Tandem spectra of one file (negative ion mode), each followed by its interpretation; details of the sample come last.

add_spectrum(spectrum="F1", selected_ion_mz=280.0977, mzs=np.array([280.0981, 208.1133, 140.0506]), intensities=np.array([0.72, 0.37, 1.00]), label=["C17H14NO3- (precursor)", "C15H14N- (loss of C2O3)", "C10H6N-"])
-> C17H14NO3-; most likely C17H15NO3 as [M-H]-. No structure assigned. Estimated probability 0.96.

add_spectrum(spectrum="F2", selected_ion_mz=280.0980, mzs=np.array([280.0983, 208.1135, 140.0508]), intensities=np.array([1.00, 0.35, 0.11]), label=["C17H14NO3- (precursor)", "C15H14N- (loss of C2O3)", "C10H6N-"])
-> C17H14NO3-; most likely C17H15NO3 as [M-H]-. No structure assigned. Estimated probability 0.96.

add_spectrum(spectrum="F3", selected_ion_mz=280.0979, mzs=np.array([280.0982, 208.1134, 140.0508]), intensities=np.array([0.72, 0.38, 1.00]), label=["C17H14NO3- (precursor)", "C15H14N- (loss of C2O3)", "C10H6N-"])
-> C17H14NO3-; most likely C17H15NO3 as [M-H]-. No structure assigned. Estimated probability 0.96.

add_spectrum(spectrum="F4", selected_ion_mz=670.4039, mzs=np.array([624.3992, 594.3884, 341.2200]), intensities=np.array([1.00, 0.79, 0.81]), label=["C31H54N5O8- (loss of CH2O2)", "C30H52N5O7- (loss of C2H4O3)", "C16H29N4O4-"])
-> Ion formula C32H56N5O10-; adduct and structure open. Estimated probability 1.00.

add_spectrum(spectrum="F5", selected_ion_mz=684.4189, mzs=np.array([594.3878, 469.3395, 341.2192, 228.1715, 210.1611, 193.1343, 89.0243]), intensities=np.array([1.00, 0.53, 0.98, 0.45, 0.46, 0.32, 0.27]), label=["C30H52N5O7- (loss of C3H6O3)", "", "", "C11H22N3O2-", "C11H20N3O-", "C11H17N2O-", "C3H5O3-"])
-> Best ion formula, uncertain: C33H58N5O10-. Estimated probability 0.66.

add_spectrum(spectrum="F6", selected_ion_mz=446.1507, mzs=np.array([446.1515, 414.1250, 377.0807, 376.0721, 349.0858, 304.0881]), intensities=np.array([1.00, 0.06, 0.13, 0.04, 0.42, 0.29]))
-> Losses from the precursor: CH4O to 414.1250. Ranked ion formulas (unconfirmed): C28H20N3O3- (100% of fragment height). Top candidate: [M-H]- of C28H21N3O3. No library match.

add_spectrum(spectrum="F7", selected_ion_mz=708.3797, mzs=np.array([112.9857, 68.9955]), intensities=np.array([1.00, 1.00]), label=["C2F3O2-", "CF3-"])
-> C32H53F3N5O9-; most likely C30H53N5O7 as [M+CF3COO]-. No structure assigned. Class: Peptidomimetics. Another ion of the same compound would help confirm this. Estimated probability 0.90.

add_spectrum(spectrum="F8", selected_ion_mz=708.3797, mzs=np.array([112.9857, 68.9955]), intensities=np.array([0.93, 1.00]), label=["C2F3O2-", "CF3-"])
-> C32H53F3N5O9-; most likely C30H53N5O7 as [M+CF3COO]-. No structure assigned. Another ion of the same compound would help confirm this. Estimated probability 0.90.

add_spectrum(spectrum="F9", selected_ion_mz=630.3640, mzs=np.array([630.3638, 594.3876, 469.3400, 396.2252, 341.2195, 285.1566, 267.1821, 228.1716, 210.1609, 193.1344, 129.1032, 129.0669, 88.0403, 72.0453]), intensities=np.array([0.07, 1.00, 0.21, 0.22, 0.43, 0.14, 0.13, 0.26, 0.28, 0.20, 0.08, 0.11, 0.11, 0.08]), label=["C30H53ClN5O7- (precursor)", "C30H52N5O7- (loss of HCl)", "C24H45N4O5-", "C18H30N5O5-", "C16H29N4O4-", "C12H21N4O4-", "", "C11H22N3O2-", "C11H20N3O-", "C11H17N2O-", "C6H13N2O-", "C5H9N2O2-", "C3H6NO2-", "C3H6NO-"])
-> Best ion formula, uncertain: C30H53ClN5O7-. Estimated probability 0.71.
Possible structures for C30H53N5O7 [M+Cl]- (probability): emericellamide C, CCCCCCCC1OC(=O)C(C)NC(=O)C(C)NC(=O)C(CC(C)C)NC(=O)C(C(C)C)NC(=O)CNC(=O)C1C, p=0.09 | emericellamide D, CCCCCCC(C)C1CC(=O)NCC(=O)NC(C(C)C)C(=O)NC(CC(C)C)C(=O)NC(C)C(=O)NC(C)C(=O)O1, p=0.04 | CCCCCCCC1OC(=O)C(CC(C)C)NC(=O)C(C(C)C)NC(=O)C(C)NC(=O)C(C)NC(=O)CNC(=O)C1C, p=0.04 | not listed, p=0.83

add_spectrum(spectrum="F10", selected_ion_mz=521.2083, mzs=np.array([521.2090, 446.1645, 116.0507]), intensities=np.array([1.00, 0.03, 0.03]), label=["C32H29N2O5- (precursor)", "C29H22N2O3-•", "C8H6N-"])
-> C32H29N2O5-; most likely C32H30N2O5 as [M-H]-. No structure assigned. This scan alone may not settle the call. Estimated probability 0.91.
Possible structures for C32H30N2O5 [M-H]- (probability): Chaetoglobinol A, CC(C)=CCc1ccc2[nH]cc(C3=C(O)C(=O)C(O)(c4c[nH]c5ccc(CC=C(C)C)cc45)C(=O)C3=O)c2c1, p=0.12 | Chaetoglobinol B, CC(C)=CCc1ccc2c(C3(O)C(=O)C(=O)C(c4c[nH]c5ccc(CC=C(C)C)cc45)=C(O)C3=O)c[nH]c2c1, p=0.03 | not listed, p=0.85

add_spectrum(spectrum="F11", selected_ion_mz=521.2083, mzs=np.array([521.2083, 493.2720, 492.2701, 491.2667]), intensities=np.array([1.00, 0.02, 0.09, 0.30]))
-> Ion formula C32H29N2O5-; adduct and structure open. This scan alone may not settle the call.

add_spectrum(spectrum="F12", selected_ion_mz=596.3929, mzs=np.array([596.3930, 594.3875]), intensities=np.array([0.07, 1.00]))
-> Best ion formula, uncertain: C29H59NO9P-. Much of the strong signal is not assigned to this ion.

add_spectrum(spectrum="F13", selected_ion_mz=359.2804, mzs=np.array([359.2810, 75.0086, 72.9930]), intensities=np.array([1.00, 0.11, 0.11]), label=["C20H39O5- (precursor)", "C2H3O3-", "C2HO3-"])
-> C20H39O5-; most likely C20H40O5 as [M-H]-. No structure assigned. Estimated probability 0.97.
Possible structures for C20H40O5 [M-H]- (probability): O=C(O)C(O)C(O)CCCCCCCCCCCCCCCCCO (in silico), p=0.08 | CCCCCCCCCCCCCCCCC(O)C(O)C(O)C(=O)O (in silico), p=0.07 | not listed, p=0.85

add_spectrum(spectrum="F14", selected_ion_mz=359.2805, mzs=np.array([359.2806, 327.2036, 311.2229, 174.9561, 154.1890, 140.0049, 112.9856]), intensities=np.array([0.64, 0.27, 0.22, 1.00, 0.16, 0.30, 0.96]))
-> Ion formula C20H39O5-; adduct and structure open. This scan alone may not settle the call. Much of the strong signal is not assigned to this ion.

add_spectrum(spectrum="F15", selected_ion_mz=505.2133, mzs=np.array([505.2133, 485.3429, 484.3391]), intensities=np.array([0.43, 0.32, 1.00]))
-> Best ion formula, uncertain: C32H29N2O4-. This scan alone may not settle the call. Much of the strong signal is not assigned to this ion.
